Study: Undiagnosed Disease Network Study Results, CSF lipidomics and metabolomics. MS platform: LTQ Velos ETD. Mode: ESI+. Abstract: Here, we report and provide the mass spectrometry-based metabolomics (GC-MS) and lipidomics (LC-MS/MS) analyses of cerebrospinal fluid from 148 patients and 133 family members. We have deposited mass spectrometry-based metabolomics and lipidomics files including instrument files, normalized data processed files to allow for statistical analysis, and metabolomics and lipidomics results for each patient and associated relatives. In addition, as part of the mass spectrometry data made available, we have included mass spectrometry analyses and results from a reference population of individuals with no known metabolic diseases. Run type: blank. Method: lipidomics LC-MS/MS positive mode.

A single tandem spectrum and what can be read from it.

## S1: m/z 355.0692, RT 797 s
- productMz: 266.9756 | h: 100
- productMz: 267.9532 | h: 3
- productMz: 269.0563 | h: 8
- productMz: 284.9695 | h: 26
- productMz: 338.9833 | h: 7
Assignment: Likely siloxane background ion. This scan alone may not settle the call.
